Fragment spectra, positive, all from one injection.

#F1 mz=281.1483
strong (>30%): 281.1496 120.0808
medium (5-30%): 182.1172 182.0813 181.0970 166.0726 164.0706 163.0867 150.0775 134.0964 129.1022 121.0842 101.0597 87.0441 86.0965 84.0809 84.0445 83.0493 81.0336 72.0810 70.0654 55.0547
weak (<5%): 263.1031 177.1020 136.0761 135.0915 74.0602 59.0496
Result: Likely formula C14H20N2O4 ([M+H]+, ion C14H21N2O4+). Class: Carboxylic acids and derivatives. A better scan would help confirm this. Retention 0.6 min.
Assigned peaks: m/z 281.1496 precursor; m/z 182.1172 C10H16NO2+ (C4H5NO2 lost); m/z 182.0813 C9H12NO3+ (C5H9NO lost); m/z 181.0970 C9H13N2O2+ (C5H8O2 lost); m/z 164.0706 C9H10NO2+ (C5H11NO2 lost); m/z 163.0867 C9H11N2O+ (C5H10O3 lost); m/z 134.0964 C9H12N+ (C5H9NO4 lost); m/z 129.1022 C6H13N2O+ (C8H8O3 lost); m/z 120.0808 C8H10N+ (C6H11NO4 lost); m/z 101.0597 C5H9O2+ (C9H12N2O2 lost); m/z 87.0441 C4H7O2+ (C10H14N2O2 lost); m/z 86.0965 C5H12N+ (C9H9NO4 lost); m/z 84.0809 C5H10N+ (C9H11NO4 lost); m/z 84.0445 C4H6NO+ (C10H15NO3 lost); m/z 83.0493 C5H7O+ (C9H14N2O3 lost); m/z 81.0336 C5H5O+; m/z 72.0810 C4H10N+; m/z 70.0654 C4H8N+; m/z 55.0547 C4H7+
Chance of each structure for C14H20N2O4 [M+H]+: 14% Val-Tyr, CC(C)C(N)C(=O)NC(Cc1ccc(O)cc1)C(=O)O; 4% Tyrosyl-Valine, CC(C)C(NC(=O)C(N)Cc1ccc(O)cc1)C(=O)O; 82% none of these

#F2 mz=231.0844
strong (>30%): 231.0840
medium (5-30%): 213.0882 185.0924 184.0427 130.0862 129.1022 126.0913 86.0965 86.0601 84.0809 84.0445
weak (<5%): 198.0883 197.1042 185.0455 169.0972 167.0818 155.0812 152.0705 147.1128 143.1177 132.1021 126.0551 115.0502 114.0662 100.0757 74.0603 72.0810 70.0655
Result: By mass alone: 126.0551 C6H8NO2+, 115.0502 C4H7N2O2+, 86.0601 C4H8NO+, 84.0809 C5H10N+, 84.0445 C4H6NO+, 74.0603 C3H8NO+, 72.0810 C4H10N+, 70.0655 C4H8N+. Possible markers: 84.0809 (lysine or pipecolate immonium), 84.0445 (glutamate or glutamine fragment). Retention 0.6 min.

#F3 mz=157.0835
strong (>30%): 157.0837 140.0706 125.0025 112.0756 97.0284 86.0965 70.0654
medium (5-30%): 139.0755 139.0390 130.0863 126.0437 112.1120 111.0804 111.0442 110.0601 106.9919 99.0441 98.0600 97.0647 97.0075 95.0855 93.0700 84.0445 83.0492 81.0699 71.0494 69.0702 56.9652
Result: By mass alone: 84.0445 C4H6NO+. Possible markers: 84.0445 (glutamate or glutamine fragment). Retention 0.6 min.

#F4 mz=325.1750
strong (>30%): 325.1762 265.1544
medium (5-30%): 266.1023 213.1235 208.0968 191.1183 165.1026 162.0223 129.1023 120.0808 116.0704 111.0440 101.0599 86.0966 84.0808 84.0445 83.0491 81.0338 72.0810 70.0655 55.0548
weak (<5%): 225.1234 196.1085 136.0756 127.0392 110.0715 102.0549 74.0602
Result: Tentative composition C16H25N2O5+. Retention 0.6 min.
Assigned peaks: m/z 325.1762 precursor; m/z 266.1023 C13H16NO5+ (C3H9N lost); m/z 265.1544 C14H21N2O3+ (C2H4O2 lost); m/z 213.1235 C10H17N2O3+ (C6H8O2 lost); m/z 208.0968 C11H14NO3+ (C5H11NO2 lost); m/z 191.1183 C11H15N2O+ (C5H10O4 lost); m/z 165.1026 C9H13N2O+ (C7H12O4 lost); m/z 129.1023 C6H13N2O+ (C10H12O4 lost); m/z 120.0808 C8H10N+; m/z 116.0704 C5H10NO2+; m/z 111.0440 C6H7O2+; m/z 101.0599 C5H9O2+; m/z 86.0966 C5H12N+; m/z 84.0808 C5H10N+; m/z 84.0445 C4H6NO+; m/z 83.0491 C5H7O+; m/z 81.0338 C5H5O+; m/z 72.0810 C4H10N+; m/z 70.0655 C4H8N+; m/z 55.0548 C4H7+

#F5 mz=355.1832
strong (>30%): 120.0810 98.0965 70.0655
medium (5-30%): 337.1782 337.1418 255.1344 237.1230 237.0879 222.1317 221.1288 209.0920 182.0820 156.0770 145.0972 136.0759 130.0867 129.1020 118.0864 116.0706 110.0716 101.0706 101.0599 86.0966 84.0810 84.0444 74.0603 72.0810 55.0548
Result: By mass alone: 145.0972 C6H13N2O2+, 136.0759 C8H10NO+, 130.0867 C6H12NO2+, 120.0810 C8H10N+, 118.0864 C5H12NO2+, 116.0706 C5H10NO2+, 101.0706 C4H9N2O+, 101.0599 C5H9O2+, 98.0965 C6H12N+, 86.0966 C5H12N+, 84.0810 C5H10N+, 84.0444 C4H6NO+, 74.0603 C3H8NO+, 72.0810 C4H10N+, 70.0655 C4H8N+, 55.0548 C4H7+. Possible markers: 136.0759 (tyrosine immonium), 120.0810 (phenylalanine immonium), 86.0966 (leucine or isoleucine immonium). Retention 0.6 min.

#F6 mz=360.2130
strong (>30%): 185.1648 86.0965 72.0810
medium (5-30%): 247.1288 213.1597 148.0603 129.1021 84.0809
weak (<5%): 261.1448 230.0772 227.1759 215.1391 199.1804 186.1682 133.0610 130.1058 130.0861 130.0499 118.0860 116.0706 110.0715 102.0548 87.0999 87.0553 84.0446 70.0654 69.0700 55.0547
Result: [M+H]+ of C16H29N3O6; a weak lead is Ile-Val-Glu, CCC(C)C(N)C(=O)NC(C(=O)NC(CCC(=O)O)C(=O)O)C(C)C or something close to it. Class: Polypeptides. Retention 0.7 min.
Assigned peaks: m/z 247.1288 C10H19N2O5+ (C6H11NO lost); m/z 213.1597 C11H21N2O2+ (C5H9NO4 lost); m/z 185.1648 C10H21N2O+ (C6H9NO5 lost); m/z 148.0603 C5H10NO4+; m/z 129.1021 C6H13N2O+; m/z 86.0965 C5H12N+; m/z 84.0809 C5H10N+; m/z 72.0810 C4H10N+
Chance of each structure for C16H29N3O6 [M+H]+: 18% Leu-Val-Glu, CC(C)CC(N)C(=O)NC(C(=O)NC(CCC(=O)O)C(=O)O)C(C)C; 9% Ile-Val-Glu, CCC(C)C(N)C(=O)NC(C(=O)NC(CCC(=O)O)C(=O)O)C(C)C; 4% Val-Leu-Glu, CC(C)CC(NC(=O)C(N)C(C)C)C(=O)NC(CCC(=O)O)C(=O)O; 69% none of these

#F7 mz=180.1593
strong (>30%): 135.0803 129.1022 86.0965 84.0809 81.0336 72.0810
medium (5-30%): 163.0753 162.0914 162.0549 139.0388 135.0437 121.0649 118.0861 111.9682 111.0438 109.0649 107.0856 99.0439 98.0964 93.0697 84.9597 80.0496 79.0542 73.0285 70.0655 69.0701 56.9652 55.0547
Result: Likely inorganic or metal-containing ion. A better scan would help confirm this. Retention 0.7 min.

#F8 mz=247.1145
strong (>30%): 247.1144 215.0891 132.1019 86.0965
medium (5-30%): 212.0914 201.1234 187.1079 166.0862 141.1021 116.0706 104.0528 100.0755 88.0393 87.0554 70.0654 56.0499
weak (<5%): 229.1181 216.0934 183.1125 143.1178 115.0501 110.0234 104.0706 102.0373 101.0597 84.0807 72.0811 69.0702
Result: Neutral losses: CH4O to 215.0891. Retention 0.7 min.

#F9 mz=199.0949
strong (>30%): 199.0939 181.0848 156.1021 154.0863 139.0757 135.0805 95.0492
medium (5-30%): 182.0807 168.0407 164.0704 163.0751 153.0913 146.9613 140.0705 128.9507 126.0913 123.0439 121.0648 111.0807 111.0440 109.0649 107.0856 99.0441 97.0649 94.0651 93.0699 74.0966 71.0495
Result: Neutral losses: H2O to 181.0848, 2 H2O to 163.0751. By mass alone: 111.0807 C7H11O+, 107.0856 C8H11+, 94.0651 C6H8N+, 93.0699 C7H9+, 71.0495 C4H7O+. Retention 0.7 min.

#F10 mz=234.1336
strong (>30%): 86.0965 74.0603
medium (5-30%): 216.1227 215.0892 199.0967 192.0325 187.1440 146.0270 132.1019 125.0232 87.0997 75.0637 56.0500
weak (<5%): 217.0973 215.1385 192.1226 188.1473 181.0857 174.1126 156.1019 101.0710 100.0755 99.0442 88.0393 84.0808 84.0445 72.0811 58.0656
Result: Likely formula C10H19NO5 ([M+H]+, ion C10H20NO5+). Retention 0.7 min.
Assigned peaks: m/z 216.1227 C10H18NO4+ (H2O lost); m/z 199.0967 C10H15O4+ (H2O + NH3 lost); m/z 156.1019 C8H14NO2+ (C2H6O3 lost); m/z 132.1019 C6H14NO2+ (C4H6O3 lost); m/z 125.0232 C6H5O3+ (C4H15NO2 lost); m/z 86.0965 C5H12N+ (C5H8O5 lost); m/z 74.0603 C3H8NO+ (C7H12O4 lost); m/z 72.0811 C4H10N+ (C6H10O5 lost); m/z 56.0500 C3H6N+ (C7H14O5 lost)

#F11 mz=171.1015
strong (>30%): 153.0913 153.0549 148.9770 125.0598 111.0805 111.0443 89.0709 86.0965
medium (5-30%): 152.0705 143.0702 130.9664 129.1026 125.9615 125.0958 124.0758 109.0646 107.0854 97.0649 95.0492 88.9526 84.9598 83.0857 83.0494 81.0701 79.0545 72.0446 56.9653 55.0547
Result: Neutral losses: H2O to 153.0913, C2H6O to 125.0598, C2H4O2 to 111.0805, CH2O2 + H2O to 107.0854. By mass alone: 129.1026 C6H13N2O+, 111.0443 C6H7O2+, 107.0854 C8H11+, 97.0649 C6H9O+, 83.0857 C6H11+, 83.0494 C5H7O+, 81.0701 C6H9+, 79.0545 C6H7+, 55.0547 C4H7+. Retention 0.7 min.

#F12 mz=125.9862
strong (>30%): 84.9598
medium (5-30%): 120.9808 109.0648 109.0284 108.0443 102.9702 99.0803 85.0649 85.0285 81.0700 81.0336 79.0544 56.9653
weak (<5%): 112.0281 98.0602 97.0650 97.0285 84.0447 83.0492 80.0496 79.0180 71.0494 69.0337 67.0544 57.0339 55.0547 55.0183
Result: Reads as calcium adduct ion (CaC3H4NO2+). Retention 0.7 min.

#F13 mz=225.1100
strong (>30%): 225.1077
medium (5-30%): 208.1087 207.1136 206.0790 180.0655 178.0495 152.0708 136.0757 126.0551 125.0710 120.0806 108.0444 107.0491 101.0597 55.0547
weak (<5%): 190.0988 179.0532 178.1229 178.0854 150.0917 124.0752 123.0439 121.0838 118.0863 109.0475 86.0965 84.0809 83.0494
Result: By mass alone: 152.0708 C8H10NO2+, 150.0917 C9H12NO+, 120.0806 C8H10N+, 118.0863 C5H12NO2+, 86.0965 C5H12N+, 84.0809 C5H10N+, 83.0494 C5H7O+, 55.0547 C4H7+. Possible markers: 120.0806 (phenylalanine immonium), 86.0965 (leucine or isoleucine immonium), 84.0809 (lysine or pipecolate immonium). Retention 0.8 min.

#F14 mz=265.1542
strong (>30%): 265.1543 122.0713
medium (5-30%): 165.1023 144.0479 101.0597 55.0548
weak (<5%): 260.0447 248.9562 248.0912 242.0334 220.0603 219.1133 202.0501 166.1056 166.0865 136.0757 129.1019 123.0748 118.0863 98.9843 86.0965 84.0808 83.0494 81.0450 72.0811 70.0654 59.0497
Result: Ion formula C14H21N2O3+; adduct and structure open. A better scan would help confirm this. Retention 0.8 min.

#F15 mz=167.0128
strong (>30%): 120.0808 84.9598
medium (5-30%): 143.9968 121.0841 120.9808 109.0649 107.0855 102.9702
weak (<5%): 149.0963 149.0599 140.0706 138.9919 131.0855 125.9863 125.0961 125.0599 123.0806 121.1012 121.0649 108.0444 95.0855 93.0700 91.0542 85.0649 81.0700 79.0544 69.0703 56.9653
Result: Likely inorganic or metal-containing ion. A better scan would help confirm this. Retention 0.8 min.

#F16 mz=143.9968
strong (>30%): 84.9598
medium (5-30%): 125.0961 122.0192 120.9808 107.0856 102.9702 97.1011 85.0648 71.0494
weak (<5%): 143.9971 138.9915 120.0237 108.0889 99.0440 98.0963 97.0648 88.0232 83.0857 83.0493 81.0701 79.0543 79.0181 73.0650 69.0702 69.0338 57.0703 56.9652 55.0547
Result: Reads as calcium adduct ion (CaC3H6NO3+). Retention 0.8 min.

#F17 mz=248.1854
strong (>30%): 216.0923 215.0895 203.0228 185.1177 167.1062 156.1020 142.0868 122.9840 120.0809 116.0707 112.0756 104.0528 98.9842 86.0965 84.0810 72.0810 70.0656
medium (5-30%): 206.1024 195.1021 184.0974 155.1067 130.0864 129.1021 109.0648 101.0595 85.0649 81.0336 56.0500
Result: Likely formula C12H25NO4 ([M+H]+, ion C12H26NO4+). Retention 0.9 min.
Assigned peaks: m/z 185.1177 C10H17O3+ (C2H9NO lost); m/z 167.1062 C10H15O2+ (C2H11NO2 lost); m/z 155.1067 C9H15O2+ (C3H11NO2 lost); m/z 130.0864 C6H12NO2+ (C6H14O2 lost); m/z 120.0809 C8H10N+ (C4H16O4 lost); m/z 116.0707 C5H10NO2+ (C7H16O2 lost); m/z 112.0756 C6H10NO+ (C6H16O3 lost); m/z 109.0648 C7H9O+ (C5H17NO3 lost); m/z 101.0595 C5H9O2+ (C7H17NO2 lost); m/z 86.0965 C5H12N+ (C7H14O4 lost); m/z 85.0649 C5H9O+ (C7H17NO3 lost); m/z 84.0810 C5H10N+ (C7H16O4 lost); m/z 81.0336 C5H5O+ (C7H21NO3 lost); m/z 72.0810 C4H10N+ (C8H16O4 lost); m/z 70.0656 C4H8N+ (C8H18O4 lost); m/z 56.0500 C3H6N+ (C9H20O4 lost)

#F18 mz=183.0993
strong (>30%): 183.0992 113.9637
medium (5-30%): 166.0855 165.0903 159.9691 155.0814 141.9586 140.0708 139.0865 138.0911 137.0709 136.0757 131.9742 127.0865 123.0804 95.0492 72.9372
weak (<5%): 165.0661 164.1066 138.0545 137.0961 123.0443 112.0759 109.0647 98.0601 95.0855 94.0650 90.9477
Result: Likely inorganic or metal-containing ion. A better scan would help confirm this. Retention 0.9 min.

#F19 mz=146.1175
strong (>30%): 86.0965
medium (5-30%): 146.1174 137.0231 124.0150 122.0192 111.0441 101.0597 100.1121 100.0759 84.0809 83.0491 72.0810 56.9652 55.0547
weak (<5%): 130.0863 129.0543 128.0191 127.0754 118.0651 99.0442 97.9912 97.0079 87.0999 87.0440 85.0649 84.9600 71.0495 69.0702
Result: Ion formula C7H16NO2+; adduct and structure open. Class: Carboxylic acids and derivatives. A better scan would help confirm this. Retention 0.9 min.
Assigned peaks: m/z 146.1174 precursor; m/z 101.0597 C5H9O2+ (C2H7N lost); m/z 100.1121 C6H14N+ (CH2O2 lost); m/z 100.0759 C5H10NO+ (C2H6O lost); m/z 86.0965 C5H12N+ (C2H4O2 lost); m/z 84.0809 C5H10N+ (C2H6O2 lost); m/z 83.0491 C5H7O+ (C2H9NO lost); m/z 72.0810 C4H10N+ (C3H6O2 lost); m/z 55.0547 C4H7+ (C3H9NO2 lost)

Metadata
Organism: Homo sapiens
MS platform: Q Exactive
Sample: material: feces; method: C18 RP-UHPLC Q Exactive positive; dose: 20 mg feces
Project: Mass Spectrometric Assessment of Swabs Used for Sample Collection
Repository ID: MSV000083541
